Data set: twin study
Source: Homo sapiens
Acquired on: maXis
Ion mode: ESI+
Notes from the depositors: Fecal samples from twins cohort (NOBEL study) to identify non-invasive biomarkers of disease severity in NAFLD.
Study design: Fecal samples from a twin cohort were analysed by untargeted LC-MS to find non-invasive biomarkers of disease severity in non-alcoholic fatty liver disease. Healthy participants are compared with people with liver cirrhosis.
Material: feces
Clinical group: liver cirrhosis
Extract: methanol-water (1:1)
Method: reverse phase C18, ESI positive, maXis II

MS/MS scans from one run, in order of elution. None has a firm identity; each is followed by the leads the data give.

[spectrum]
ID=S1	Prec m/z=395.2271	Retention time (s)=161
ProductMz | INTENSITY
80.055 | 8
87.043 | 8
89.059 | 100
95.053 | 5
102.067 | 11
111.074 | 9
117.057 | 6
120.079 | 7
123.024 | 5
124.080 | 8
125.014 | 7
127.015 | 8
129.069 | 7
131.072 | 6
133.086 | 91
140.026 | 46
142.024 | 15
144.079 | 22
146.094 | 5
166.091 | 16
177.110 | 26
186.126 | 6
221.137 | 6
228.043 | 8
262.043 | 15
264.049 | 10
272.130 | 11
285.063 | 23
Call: Tentative composition C18H35O9+.
Peak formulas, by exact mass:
  m/z 87.043 C4H7O2+
  m/z 89.059 C4H9O2+
  m/z 129.069 C10H9+
  m/z 133.086 C6H13O3+
  m/z 177.110 C8H17O4+
  m/z 221.137 C10H21O5+

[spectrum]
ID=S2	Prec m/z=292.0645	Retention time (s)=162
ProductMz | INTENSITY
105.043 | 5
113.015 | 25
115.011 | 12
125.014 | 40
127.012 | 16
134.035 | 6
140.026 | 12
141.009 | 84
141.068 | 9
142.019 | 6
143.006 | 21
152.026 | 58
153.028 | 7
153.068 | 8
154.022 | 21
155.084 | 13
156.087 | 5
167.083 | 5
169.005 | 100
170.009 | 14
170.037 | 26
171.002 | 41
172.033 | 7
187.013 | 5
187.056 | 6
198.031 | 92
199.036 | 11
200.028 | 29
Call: Low-mass fragments fit 105.043 C6H5N2+.

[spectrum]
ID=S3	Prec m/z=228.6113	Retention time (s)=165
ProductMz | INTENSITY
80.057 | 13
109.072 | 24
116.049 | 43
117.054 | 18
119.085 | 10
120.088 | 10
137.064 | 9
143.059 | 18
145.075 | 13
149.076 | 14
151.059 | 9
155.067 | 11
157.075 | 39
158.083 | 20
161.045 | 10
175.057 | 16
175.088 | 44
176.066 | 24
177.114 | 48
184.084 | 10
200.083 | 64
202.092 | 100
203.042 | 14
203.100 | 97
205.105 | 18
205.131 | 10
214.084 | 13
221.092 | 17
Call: No confident match or formula.

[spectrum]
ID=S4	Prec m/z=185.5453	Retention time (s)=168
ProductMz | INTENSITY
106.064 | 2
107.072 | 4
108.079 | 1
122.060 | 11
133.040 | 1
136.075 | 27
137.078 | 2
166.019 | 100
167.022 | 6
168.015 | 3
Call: Unknown.

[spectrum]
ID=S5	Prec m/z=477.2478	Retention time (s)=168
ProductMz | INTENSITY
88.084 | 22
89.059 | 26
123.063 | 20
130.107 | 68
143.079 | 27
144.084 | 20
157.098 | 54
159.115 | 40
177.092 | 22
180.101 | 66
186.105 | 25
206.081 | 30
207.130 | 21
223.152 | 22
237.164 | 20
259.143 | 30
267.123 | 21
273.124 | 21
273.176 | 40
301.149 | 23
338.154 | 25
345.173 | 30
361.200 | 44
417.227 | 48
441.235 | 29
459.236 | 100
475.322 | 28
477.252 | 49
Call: The ion is C26H37O8+. This scan alone may not settle the call. Much of the strong signal is not assigned to this ion.

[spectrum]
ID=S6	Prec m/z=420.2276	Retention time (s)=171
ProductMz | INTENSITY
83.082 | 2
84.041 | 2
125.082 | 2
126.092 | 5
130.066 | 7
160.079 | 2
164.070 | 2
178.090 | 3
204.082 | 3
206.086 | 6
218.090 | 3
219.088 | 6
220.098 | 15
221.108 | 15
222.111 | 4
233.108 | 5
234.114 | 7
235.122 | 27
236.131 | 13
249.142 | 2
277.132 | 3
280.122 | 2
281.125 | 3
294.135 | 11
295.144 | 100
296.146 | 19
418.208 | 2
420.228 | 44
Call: Tentative composition C25H30N3O3+.
Peak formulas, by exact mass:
  m/z 126.092 C7H12NO+
  m/z 220.098 C15H12N2+•
  m/z 235.122 C16H15N2+
  m/z 236.131 C16H16N2+•
  m/z 294.135 C18H18N2O2+•
  m/z 295.144 C18H19N2O2+
  m/z 420.228 precursor

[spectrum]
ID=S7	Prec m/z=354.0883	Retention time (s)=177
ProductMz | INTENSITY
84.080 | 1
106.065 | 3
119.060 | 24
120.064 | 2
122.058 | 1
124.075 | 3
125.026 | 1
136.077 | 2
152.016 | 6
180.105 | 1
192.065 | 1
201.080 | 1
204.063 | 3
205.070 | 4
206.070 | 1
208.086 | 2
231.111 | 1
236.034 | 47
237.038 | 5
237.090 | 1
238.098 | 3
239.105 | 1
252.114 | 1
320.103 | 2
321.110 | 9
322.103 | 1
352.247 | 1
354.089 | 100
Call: Likely Cc1c(OCC(F)(F)F)ccnc1CSc1nc2ccccc2[nH]1 (C16H14F3N3OS, [M+H]+). Likely class: Benzimidazoles.
Chance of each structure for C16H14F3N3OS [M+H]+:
  Cc1c(OCC(F)(F)F)ccnc1CSc1nc2ccccc2[nH]1, p=0.80
  something else, p=0.20
Peak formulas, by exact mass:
  m/z 119.060 C7H7N2+
  m/z 124.075 C7H10NO+
  m/z 152.016 C7H6NOS+
  m/z 204.063 C9H12F2NS+
  m/z 236.034 C9H9F3NOS+
  m/z 354.089 precursor

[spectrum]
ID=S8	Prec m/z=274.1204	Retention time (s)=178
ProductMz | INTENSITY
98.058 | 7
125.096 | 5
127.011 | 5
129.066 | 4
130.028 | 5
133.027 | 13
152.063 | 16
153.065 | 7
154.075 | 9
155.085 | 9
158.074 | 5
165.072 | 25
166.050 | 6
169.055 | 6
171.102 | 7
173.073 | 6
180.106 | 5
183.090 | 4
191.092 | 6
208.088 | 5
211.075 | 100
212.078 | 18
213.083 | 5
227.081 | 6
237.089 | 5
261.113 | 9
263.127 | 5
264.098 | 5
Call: Ranked ion formulas (unconfirmed): C12H21NO4P+, score 0.21. Low-mass fragments fit 155.085 C12H11+.

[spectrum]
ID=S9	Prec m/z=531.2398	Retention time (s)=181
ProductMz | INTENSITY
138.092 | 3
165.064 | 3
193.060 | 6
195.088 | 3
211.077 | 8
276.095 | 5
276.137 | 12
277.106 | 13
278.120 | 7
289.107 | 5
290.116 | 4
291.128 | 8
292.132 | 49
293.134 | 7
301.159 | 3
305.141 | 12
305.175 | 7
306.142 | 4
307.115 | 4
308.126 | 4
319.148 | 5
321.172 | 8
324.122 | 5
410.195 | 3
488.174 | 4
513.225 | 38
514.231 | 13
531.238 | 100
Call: Ion C33H31N4O3+, likely [M+H]+ of C33H30N4O3; structure open.
Chance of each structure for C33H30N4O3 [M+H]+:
  CCCc1nc2c(C)cc(-c3nc4c(O)cccc4n3C)cc2n1Cc1ccc(-c2ccccc2C(=O)O)cc1 (in silico), p=0.06
  CCCc1nc2cc(-c3nc4ccccc4n3C)c(O)c(C)c2n1Cc1ccc(-c2ccccc2C(=O)O)cc1 (in silico), p=0.05
  CCC(O)c1nc2c(C)cc(-c3nc4ccccc4n3C)cc2n1Cc1ccc(-c2ccccc2C(=O)O)cc1 (in silico), p=0.03
  CCC(O)c1nc2cc(-c3nc4ccccc4n3C)cc(C)c2n1Cc1ccc(-c2ccccc2C(=O)O)cc1 (in silico), p=0.03
  something else, p=0.83
Peak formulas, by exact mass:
  m/z 165.064 C8H9N2O2+
  m/z 193.060 C9H9N2O3+
  m/z 276.137 C19H18NO+
  m/z 277.106 C16H13N4O+
  m/z 289.107 C17H13N4O+
  m/z 290.116 C19H16NO2+
  m/z 292.132 C19H18NO2+
  m/z 301.159 C22H21O+
  m/z 305.175 C19H21N4+
  m/z 308.126 C19H18NO3+
  m/z 319.148 C25H19+
  m/z 321.172 C21H23NO2+•
  m/z 513.225 C33H29N4O2+ (H2O lost)
  m/z 514.231 C33H30N4O2+•
  m/z 531.238 precursor

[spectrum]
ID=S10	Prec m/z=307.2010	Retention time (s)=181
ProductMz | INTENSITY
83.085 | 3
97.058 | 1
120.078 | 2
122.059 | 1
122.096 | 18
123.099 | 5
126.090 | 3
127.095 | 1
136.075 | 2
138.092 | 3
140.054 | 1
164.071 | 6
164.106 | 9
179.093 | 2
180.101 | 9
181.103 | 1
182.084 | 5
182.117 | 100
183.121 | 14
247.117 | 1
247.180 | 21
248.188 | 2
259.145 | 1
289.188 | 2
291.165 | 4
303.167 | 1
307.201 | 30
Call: Tentative composition C17H27N2O3+.
Peak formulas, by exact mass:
  m/z 122.096 C8H12N+
  m/z 164.106 C10H14NO+
  m/z 180.101 C10H14NO2+
  m/z 182.117 C10H16NO2+
  m/z 247.180 C15H23N2O+ (C2H4O2 lost)
  m/z 307.201 precursor

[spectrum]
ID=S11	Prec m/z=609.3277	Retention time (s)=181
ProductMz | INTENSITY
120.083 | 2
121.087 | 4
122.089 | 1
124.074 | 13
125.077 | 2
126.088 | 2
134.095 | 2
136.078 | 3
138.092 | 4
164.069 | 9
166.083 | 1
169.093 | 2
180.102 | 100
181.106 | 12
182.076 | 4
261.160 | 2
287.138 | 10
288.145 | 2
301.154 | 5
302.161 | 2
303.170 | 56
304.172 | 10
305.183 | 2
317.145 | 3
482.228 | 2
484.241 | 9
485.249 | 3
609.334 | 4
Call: Ion C33H45N4O7+, likely [M+H]+ of C33H44N4O7; structure open.

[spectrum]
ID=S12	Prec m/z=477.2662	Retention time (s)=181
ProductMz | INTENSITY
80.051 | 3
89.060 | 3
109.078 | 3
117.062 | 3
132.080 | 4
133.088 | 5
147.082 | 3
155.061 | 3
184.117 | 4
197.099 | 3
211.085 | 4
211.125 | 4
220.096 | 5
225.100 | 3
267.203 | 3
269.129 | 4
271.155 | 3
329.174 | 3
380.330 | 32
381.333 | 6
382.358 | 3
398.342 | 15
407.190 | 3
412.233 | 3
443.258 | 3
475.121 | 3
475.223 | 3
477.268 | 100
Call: Low-mass fragments fit 132.080 C9H10N+, 89.060 C4H9O2+.

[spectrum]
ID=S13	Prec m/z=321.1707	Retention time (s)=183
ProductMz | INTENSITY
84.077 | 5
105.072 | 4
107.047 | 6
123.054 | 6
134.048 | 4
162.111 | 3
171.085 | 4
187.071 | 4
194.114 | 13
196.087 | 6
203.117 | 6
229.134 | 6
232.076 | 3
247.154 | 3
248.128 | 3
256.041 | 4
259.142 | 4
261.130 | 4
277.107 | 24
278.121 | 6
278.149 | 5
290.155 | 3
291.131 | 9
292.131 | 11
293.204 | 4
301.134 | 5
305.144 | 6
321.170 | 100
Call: Tentative composition C19H21N4O+. May be an in-source fragment.

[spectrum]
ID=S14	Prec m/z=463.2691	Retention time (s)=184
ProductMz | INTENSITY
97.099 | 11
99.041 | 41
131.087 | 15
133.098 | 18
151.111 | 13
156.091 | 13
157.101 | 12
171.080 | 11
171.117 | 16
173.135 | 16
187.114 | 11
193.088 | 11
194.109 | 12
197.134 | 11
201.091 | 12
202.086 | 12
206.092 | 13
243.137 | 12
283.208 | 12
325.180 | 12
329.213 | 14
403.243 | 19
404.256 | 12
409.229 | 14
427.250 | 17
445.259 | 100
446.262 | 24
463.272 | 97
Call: Low-mass fragments fit 157.101 C12H13+, 151.111 C10H15O+.

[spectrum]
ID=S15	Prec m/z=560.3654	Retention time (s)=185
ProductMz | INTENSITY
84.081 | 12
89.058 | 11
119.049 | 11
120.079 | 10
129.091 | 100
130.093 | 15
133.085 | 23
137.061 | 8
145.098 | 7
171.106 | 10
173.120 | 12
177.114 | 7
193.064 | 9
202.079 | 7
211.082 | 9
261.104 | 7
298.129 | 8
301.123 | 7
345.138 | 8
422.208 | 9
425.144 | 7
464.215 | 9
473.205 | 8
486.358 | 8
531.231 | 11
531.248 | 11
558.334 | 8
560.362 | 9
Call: Tentative composition C25H54NO12+. This spectrum alone may not be enough to confirm it.
Chance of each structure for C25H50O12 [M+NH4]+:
  COCCOCCOCCOCCOCCOCCOCCOCCOCCOCC(=O)OC(C)(C)C, p=0.10
  CC(C)(C)OC(=O)CCOCCOCCOCCOCCOCCOCCOCCOCCOCCO, p=0.08
  COC(=O)CCOCCOCCOCCOCCOCCOCCOCCOCCOCCOC(C)C, p=0.03
  something else, p=0.79
Peak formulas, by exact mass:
  m/z 89.058 C4H9O2+
  m/z 119.049 C8H7O+
  m/z 129.091 C7H13O2+
  m/z 133.085 C6H13O3+
  m/z 193.064 C14H9O+
  m/z 345.138 C12H25O11+
  m/z 560.362 precursor

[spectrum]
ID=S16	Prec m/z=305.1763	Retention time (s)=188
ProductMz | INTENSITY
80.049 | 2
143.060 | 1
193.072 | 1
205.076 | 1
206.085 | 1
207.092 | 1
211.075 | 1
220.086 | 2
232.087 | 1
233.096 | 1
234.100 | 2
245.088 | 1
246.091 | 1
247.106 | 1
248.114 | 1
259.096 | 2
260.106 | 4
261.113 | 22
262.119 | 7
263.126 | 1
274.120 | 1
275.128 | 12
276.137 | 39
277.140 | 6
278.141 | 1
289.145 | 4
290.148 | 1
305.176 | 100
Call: Ion C19H21N4+, likely [M+H]+ of C19H20N4; structure open.

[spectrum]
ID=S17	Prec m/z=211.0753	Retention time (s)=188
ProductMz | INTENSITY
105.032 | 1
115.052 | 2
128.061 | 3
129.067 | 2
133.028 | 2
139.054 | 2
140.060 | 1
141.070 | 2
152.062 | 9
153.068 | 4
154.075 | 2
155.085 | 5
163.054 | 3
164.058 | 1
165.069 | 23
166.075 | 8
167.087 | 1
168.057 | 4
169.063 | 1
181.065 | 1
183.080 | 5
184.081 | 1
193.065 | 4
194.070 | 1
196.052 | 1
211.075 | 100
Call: Ion C14H11O2+, likely [M+H]+ of C14H10O2; structure open.
Peak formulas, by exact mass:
  m/z 128.061 C10H8+•
  m/z 133.028 C8H5O2+ (C6H6 lost)
  m/z 139.054 C11H7+ (C3H4O2 lost)
  m/z 141.070 C11H9+ (C3H2O2 lost)
  m/z 152.062 C12H8+•
  m/z 155.085 C12H11+ (C2O2 lost)
  m/z 163.054 C13H7+ (CH4O2 lost)
  m/z 165.069 C13H9+ (CH2O2 lost)
  m/z 168.057 C12H8O+•
  m/z 169.063 C12H9O+ (C2H2O lost)
  m/z 181.065 C13H9O+ (CH2O lost)
  m/z 183.080 C13H11O+ (CO lost)
  m/z 211.075 precursor

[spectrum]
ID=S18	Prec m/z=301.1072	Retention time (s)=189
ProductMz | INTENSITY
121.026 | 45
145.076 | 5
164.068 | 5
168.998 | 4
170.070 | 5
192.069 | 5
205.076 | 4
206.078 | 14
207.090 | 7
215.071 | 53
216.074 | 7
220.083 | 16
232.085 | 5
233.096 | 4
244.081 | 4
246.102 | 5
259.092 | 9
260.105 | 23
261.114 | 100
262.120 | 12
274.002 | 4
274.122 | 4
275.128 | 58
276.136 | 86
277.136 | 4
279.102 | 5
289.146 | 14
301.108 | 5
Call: The ion is C17H17O5+. This scan alone may not settle the call. Much of the strong signal is not assigned to this ion.

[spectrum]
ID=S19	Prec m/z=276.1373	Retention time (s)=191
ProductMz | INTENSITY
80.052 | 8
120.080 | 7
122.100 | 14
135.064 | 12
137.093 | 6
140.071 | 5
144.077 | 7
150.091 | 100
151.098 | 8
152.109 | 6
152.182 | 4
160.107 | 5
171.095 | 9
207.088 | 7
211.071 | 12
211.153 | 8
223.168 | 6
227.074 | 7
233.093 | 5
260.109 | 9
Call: Tentative composition C19H18NO+. May be an in-source fragment.
Peak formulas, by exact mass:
  m/z 120.080 C8H10N+
  m/z 150.091 C9H12NO+
